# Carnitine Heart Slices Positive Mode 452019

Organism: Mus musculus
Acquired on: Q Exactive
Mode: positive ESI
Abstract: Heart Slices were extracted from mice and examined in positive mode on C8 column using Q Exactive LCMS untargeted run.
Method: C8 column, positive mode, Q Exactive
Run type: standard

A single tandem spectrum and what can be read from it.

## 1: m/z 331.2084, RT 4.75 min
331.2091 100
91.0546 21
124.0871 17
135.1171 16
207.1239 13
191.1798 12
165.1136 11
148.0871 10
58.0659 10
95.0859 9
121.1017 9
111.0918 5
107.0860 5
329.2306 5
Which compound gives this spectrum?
Tentative composition C13H27N6O4+. This spectrum alone may not be enough to confirm it. Confidence 0.56.
Fragment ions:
- 58.0659 C3H8N+
- 91.0546 C7H7+
- 95.0859 C7H11+
- 107.0860 C8H11+
- 111.0918 C6H11N2+
- 121.1017 C9H13+
- 124.0871 C6H10N3+
- 148.0871 C8H10N3+
- 165.1136 C8H13N4+
- 207.1239 C10H15N4O+
- 331.2091 precursor
